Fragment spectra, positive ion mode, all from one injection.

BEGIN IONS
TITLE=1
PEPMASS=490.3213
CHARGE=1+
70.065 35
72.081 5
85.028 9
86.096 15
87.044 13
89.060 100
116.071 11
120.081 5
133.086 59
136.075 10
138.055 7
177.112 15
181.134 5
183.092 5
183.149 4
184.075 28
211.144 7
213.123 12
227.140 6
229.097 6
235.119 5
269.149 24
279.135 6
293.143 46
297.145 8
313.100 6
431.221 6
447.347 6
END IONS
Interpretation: Tentative composition C21H48NO11+. (p = 0.75). Eluted at 2.9 min.
Peaks:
- 85.028 = C4H5O2+
- 87.044 = C4H7O2+
- 89.060 = C4H9O2+
- 177.112 = C8H17O4+
- 184.075 = C12H10NO+

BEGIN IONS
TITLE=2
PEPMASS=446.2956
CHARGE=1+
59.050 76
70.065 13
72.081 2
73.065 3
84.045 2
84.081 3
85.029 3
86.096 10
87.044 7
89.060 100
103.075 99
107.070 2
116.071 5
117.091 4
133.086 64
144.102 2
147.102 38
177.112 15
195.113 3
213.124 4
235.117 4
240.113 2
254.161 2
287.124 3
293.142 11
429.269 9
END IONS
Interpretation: [M+NH4]+ of C19H40O10, probably nonaethylene glycol monomethyl ether, COCCOCCOCCOCCOCCOCCOCCOCCOCCO. (p = 0.73). Eluted at 2.9 min.
Peaks:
- 59.050 = C3H7O+
- 87.044 = C4H7O2+
- 89.060 = C4H9O2+
- 103.075 = C5H11O2+ from *CCOCCOC
- 147.102 = C7H15O3+ from *CCOCCOCCOC
- 177.112 = C8H17O4+
- 429.269 = C19H41O10+ loss of NH3
Chance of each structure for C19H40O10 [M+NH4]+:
- nonaethylene glycol monomethyl ether, COCCOCCOCCOCCOCCOCCOCCOCCOCCO (73%)
- other (27%)

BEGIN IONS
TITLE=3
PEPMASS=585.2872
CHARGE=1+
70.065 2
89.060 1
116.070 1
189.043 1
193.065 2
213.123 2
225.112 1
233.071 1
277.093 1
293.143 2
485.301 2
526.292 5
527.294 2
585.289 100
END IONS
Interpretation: Low-mass fragments fit 116.070 C5H10NO2+, 89.060 C4H9O2+, 70.065 C4H8N+. Possible markers: 89.060 (polyethylene glycol unit), 70.065 (proline immonium). Formula: undetermined. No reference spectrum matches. Eluted at 2.9 min.

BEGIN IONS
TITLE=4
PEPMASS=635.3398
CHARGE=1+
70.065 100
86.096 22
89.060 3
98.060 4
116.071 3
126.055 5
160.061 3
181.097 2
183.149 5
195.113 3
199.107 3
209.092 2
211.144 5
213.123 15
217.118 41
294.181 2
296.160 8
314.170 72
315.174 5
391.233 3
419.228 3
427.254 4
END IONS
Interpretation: Ion C30H47N6O9+, likely [M+H]+ of C30H46N6O9; structure open. (p = 0.78). Eluted at 2.8 min.
Peaks:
- 70.065 = C4H8N+
- 86.096 = C5H12N+
- 98.060 = C5H8NO+
- 126.055 = C6H8NO2+
- 183.149 = C10H19N2O+
- 211.144 = C11H19N2O2+
- 213.123 = C10H17N2O3+
- 217.118 = C9H17N2O4+
- 296.160 = C14H22N3O4+
- 314.170 = C14H24N3O5+
Chance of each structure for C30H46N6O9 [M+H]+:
- CC(C)CC(NC(=O)C1CCCN1C(=O)C1CCC(=O)N1)C(=O)N1CCCC1C(=O)N1CCCC1C(=O)NC(C(=O)O)C(C)O (in silico) (12%)
- other (88%)

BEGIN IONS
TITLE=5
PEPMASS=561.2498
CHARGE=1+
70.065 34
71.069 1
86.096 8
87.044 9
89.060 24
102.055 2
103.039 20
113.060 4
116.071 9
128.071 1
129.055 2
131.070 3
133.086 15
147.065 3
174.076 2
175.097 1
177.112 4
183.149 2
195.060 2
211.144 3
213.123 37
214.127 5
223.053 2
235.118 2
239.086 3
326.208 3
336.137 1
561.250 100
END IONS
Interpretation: Candidate ion formulas, none certain: C21H41N2O15+, score 0.83. If C21H41N2O15+: main product ions: 239.086 C19H11+, 235.118 C10H19O6+, 213.123 C10H17N2O3+, 211.144 C11H19N2O2+, 195.060 C5H11N2O6+, 183.149 C10H19N2O+, 177.112 C8H17O4+, 174.076 C7H12NO4+, 147.065 C6H11O4+, 131.070 C6H11O3+, 129.055 C6H9O3+, 116.071 C5H10NO2+, 113.060 C6H9O2+, 103.039 C4H7O3+, 102.055 C4H8NO2+, 89.060 C4H9O2+, 87.044 C4H7O2+, 86.096 C5H12N+, 70.065 C4H8N+. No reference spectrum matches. Eluted at 2.9 min.

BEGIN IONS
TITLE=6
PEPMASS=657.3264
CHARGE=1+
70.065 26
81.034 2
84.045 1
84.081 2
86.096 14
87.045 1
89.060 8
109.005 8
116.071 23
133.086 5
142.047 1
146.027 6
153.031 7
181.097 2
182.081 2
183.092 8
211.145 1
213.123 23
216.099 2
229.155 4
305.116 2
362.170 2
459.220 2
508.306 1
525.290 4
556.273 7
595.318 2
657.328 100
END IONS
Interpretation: Low-mass fragments fit 116.071 C5H10NO2+, 89.060 C4H9O2+, 87.045 C4H7O2+, 86.096 C5H12N+, 84.081 C5H10N+, 84.045 C4H6NO+, 81.034 C5H5O+, 70.065 C4H8N+. Possible markers: 89.060 (polyethylene glycol unit), 86.096 (leucine or isoleucine immonium), 70.065 (proline immonium). Formula: undetermined. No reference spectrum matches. Eluted at 2.8 min.

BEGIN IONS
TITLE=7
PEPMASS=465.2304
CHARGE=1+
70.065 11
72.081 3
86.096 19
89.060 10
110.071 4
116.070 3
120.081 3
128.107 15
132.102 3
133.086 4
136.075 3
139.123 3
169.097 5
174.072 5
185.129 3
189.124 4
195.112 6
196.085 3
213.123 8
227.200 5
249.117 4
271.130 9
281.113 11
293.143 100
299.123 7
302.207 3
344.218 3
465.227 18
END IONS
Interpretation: Low-mass fragments fit 128.107 C7H14NO+, 89.060 C4H9O2+, 86.096 C5H12N+, 70.065 C4H8N+. Possible markers: 86.096 (leucine or isoleucine immonium). Formula: undetermined. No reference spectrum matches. Eluted at 2.9 min.

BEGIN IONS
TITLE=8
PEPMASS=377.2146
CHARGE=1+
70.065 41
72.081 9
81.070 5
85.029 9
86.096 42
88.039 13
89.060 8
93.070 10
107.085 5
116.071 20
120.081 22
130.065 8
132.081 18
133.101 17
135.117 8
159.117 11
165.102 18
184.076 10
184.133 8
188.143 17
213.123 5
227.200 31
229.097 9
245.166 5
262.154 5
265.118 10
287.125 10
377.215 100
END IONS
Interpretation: Low-mass fragments fit 165.102 C9H13N2O+, 159.117 C12H15+, 135.117 C10H15+, 132.081 C9H10N+, 130.065 C9H8N+, 120.081 C8H10N+, 116.071 C5H10NO2+, 107.085 C8H11+, 93.070 C7H9+, 89.060 C4H9O2+, 88.039 C3H6NO2+, 86.096 C5H12N+, 85.029 C4H5O2+, 81.070 C6H9+, 72.081 C4H10N+, 70.065 C4H8N+. Possible markers: 130.065 (indole methylene), 120.081 (phenylalanine immonium), 89.060 (polyethylene glycol unit). Candidate ion formulas, none certain: C14H29N6O6+, score 0.19. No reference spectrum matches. Eluted at 2.8 min.

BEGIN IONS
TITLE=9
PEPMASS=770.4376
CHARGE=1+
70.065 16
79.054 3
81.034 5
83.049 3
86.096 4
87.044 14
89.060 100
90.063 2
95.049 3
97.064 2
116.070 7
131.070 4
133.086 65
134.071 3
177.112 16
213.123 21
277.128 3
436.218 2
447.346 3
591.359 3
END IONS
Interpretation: Low-mass fragments fit 116.070 C5H10NO2+, 89.060 C4H9O2+, 87.044 C4H7O2+, 81.034 C5H5O+, 70.065 C4H8N+. Possible markers: 89.060 (polyethylene glycol unit), 70.065 (proline immonium). Formula: undetermined. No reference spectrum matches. Eluted at 2.9 min.

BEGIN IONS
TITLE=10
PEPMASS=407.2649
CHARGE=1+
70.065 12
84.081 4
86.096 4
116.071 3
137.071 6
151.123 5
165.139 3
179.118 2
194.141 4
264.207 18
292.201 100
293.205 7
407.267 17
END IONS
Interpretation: Tentative composition C21H35N4O4+. (p = 0.79). Eluted at 2.8 min.
Peaks:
- 70.065 = C4H8N+
- 86.096 = C5H12N+
- 137.071 = C7H9N2O+
- 151.123 = C9H15N2+
- 264.207 = C15H26N3O+
- 292.201 = C16H26N3O2+
- 407.267 = C21H35N4O4+ precursor

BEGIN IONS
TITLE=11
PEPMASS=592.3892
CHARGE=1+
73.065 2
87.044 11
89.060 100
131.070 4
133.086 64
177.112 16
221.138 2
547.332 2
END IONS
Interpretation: Ion C26H58NO13+, likely [M+NH4]+ of C26H54O13; structure open. (p = 0.77). Eluted at 2.9 min.
Peaks:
- 87.044 = C4H7O2+
- 89.060 = C4H9O2+
- 177.112 = C8H17O4+
Chance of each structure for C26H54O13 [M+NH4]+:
- CCOCCOCCOCCOCCOCCOCCOCCOCCOCCOCCOCCOCCO (43%)
- OCCOCCOCCOCCOCCOCCCCOCCOCCOCCOCCOCCOCCO (5%)
- other (52%)

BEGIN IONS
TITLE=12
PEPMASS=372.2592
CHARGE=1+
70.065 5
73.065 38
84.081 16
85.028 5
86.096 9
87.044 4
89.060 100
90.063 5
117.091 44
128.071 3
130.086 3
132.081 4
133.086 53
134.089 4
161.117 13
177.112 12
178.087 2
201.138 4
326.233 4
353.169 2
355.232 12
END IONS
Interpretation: [M+NH4]+ of C16H34O8, probably CCOCCOCCOCCOCCOCCOCCOCCO. (p = 0.71). Eluted at 2.9 min.
Peaks:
- 73.065 = C4H9O+ from *CCOCC
- 85.028 = C4H5O2+
- 89.060 = C4H9O2+
- 117.091 = C6H13O2+ from *CCOCCOCC
- 161.117 = C8H17O3+ from *CCOCCOCCOCC
- 177.112 = C8H17O4+
- 355.232 = C16H35O8+ loss of NH3
Chance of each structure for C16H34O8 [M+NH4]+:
- CCOCCOCCOCCOCCOCCOCCOCCO (71%)
- other (29%)

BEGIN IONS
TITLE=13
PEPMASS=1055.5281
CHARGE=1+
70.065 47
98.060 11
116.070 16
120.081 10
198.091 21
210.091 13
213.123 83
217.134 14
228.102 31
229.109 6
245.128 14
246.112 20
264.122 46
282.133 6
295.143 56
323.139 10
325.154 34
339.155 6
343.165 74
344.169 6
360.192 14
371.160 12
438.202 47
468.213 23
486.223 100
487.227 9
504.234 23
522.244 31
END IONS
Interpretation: Low-mass fragments fit 120.081 C8H10N+, 116.070 C5H10NO2+, 98.060 C5H8NO+, 70.065 C4H8N+. Possible markers: 70.065 (proline immonium). Formula: undetermined. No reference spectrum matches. Eluted at 2.8 min.

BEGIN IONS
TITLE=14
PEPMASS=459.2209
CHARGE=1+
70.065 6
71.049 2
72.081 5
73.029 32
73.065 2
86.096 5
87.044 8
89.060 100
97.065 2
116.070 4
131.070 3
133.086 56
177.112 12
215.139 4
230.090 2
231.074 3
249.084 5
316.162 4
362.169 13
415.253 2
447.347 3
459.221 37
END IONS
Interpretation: Low-mass fragments fit 89.060 C4H9O2+, 87.044 C4H7O2+, 73.029 C3H5O2+, 72.081 C4H10N+, 70.065 C4H8N+. Possible markers: 89.060 (polyethylene glycol unit). Formula: undetermined. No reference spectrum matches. Eluted at 2.9 min.

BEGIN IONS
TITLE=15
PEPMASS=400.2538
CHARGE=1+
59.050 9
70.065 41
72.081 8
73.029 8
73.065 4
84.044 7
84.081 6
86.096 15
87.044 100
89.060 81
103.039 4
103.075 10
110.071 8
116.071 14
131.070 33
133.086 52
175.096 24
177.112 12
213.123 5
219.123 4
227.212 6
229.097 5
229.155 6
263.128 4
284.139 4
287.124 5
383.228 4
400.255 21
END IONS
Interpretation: Tentative composition C17H38NO9+. (p = 0.59). Eluted at 2.9 min.
Peaks:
- 59.050 = C3H7O+
- 73.029 = C3H5O2+
- 73.065 = C4H9O+
- 87.044 = C4H7O2+
- 89.060 = C4H9O2+
- 103.075 = C5H11O2+
- 131.070 = C6H11O3+
- 175.096 = C8H15O4+
- 177.112 = C8H17O4+
- 383.228 = C17H35O9+ loss of NH3
- 400.255 = C17H38NO9+ precursor

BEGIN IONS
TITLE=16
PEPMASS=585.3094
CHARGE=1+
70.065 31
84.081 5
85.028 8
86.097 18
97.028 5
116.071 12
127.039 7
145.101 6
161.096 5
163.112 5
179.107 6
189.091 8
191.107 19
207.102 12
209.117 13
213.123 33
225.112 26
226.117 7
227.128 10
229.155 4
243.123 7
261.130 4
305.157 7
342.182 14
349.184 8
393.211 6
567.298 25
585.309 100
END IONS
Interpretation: Precursor loses H2O to 567.298. Low-mass fragments fit 163.112 C11H15O+, 145.101 C11H13+, 127.039 C6H7O3+, 116.071 C5H10NO2+, 97.028 C5H5O2+, 86.097 C5H12N+, 85.028 C4H5O2+, 84.081 C5H10N+, 70.065 C4H8N+. Possible markers: 86.097 (leucine or isoleucine immonium), 70.065 (proline immonium). Formula: undetermined. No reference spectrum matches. Eluted at 2.8 min.

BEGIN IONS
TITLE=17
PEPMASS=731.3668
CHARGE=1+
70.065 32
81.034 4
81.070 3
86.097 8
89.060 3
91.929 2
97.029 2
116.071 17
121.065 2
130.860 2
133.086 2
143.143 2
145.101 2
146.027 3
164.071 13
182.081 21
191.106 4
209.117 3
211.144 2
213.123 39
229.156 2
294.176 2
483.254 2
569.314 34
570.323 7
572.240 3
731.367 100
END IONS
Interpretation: Precursor loses C6H10O5 to 569.314. Low-mass fragments fit 121.065 C8H9O+, 116.071 C5H10NO2+, 89.060 C4H9O2+, 86.097 C5H12N+, 81.070 C6H9+, 81.034 C5H5O+, 70.065 C4H8N+. Possible markers: 86.097 (leucine or isoleucine immonium), 70.065 (proline immonium). Formula: undetermined. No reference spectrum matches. Eluted at 2.8 min.

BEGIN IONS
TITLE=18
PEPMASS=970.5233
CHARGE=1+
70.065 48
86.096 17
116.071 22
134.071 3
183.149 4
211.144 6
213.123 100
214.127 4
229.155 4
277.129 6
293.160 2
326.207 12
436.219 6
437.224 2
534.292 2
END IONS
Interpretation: Low-mass fragments fit 116.071 C5H10NO2+, 86.096 C5H12N+, 70.065 C4H8N+. Possible markers: 86.096 (leucine or isoleucine immonium), 70.065 (proline immonium). Formula: undetermined. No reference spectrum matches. Eluted at 2.8 min.

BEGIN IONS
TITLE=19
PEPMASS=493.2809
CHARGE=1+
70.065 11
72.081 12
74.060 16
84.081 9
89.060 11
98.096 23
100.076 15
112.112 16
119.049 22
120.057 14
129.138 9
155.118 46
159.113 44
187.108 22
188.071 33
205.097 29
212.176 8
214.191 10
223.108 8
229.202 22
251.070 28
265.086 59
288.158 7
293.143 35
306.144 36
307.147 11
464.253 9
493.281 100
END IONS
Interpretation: Tentatively O=C1C2c3cc(ccc3OC2c2ccc(O)cc2)C2CC(O)=NCCCN1CCCCNCCCN2 or a related isomer (C28H36N4O4, [M+H]+). A better scan would help confirm this. (p = 0.50). Eluted at 2.9 min.
Peaks:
- 70.065 = C4H8N+
- 72.081 = C4H10N+
- 74.060 = C3H8NO+
- 84.081 = C5H10N+
- 98.096 = C6H12N+
- 100.076 = C5H10NO+
- 112.112 = C7H14N+
- 119.049 = C8H7O+
- 120.057 = C8H8O+•
- 129.138 = C7H17N2+
- 155.118 = C8H15N2O+
- 159.113 = C7H15N2O2+
- 187.108 = C8H15N2O3+
- 188.071 = C11H10NO2+
- 205.097 = C11H13N2O2+
- 212.176 = C11H22N3O+
- 214.191 = C11H24N3O+
- 223.108 = C11H15N2O3+
- 229.202 = C11H25N4O+
- 251.070 = C16H11O3+
- 265.086 = C17H13O3+
- 288.158 = C15H20N4O2+•
- 306.144 = C15H20N3O4+
- 464.253 = C27H34N3O4+ loss of CH3N
- 493.281 = C28H37N4O4+ precursor
Chance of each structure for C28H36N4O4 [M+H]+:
- O=C1C2c3cc(ccc3OC2c2ccc(O)cc2)C2CC(O)=NCCCN1CCCCNCCCN2 (28%)
- O=C1CC2NCCCNCCCCN(CCCN1)C(=O)C=Cc1ccc(O)c(c1)Oc1ccc2cc1 (10%)
- O=C1CC2NCCCNCCCCN(CCCN1)C(=O)C1c3c(cccc32)OC1c1ccc(O)cc1 (9%)
- O=C1CC2NCCCCNCCCN(CCCN1)C(=O)C1c3cc2ccc3OC1c1ccc(O)cc1 (5%)
- other (48%)

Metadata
Organism or sample type: Homo sapiens
Acquired on: Q Exactive
Study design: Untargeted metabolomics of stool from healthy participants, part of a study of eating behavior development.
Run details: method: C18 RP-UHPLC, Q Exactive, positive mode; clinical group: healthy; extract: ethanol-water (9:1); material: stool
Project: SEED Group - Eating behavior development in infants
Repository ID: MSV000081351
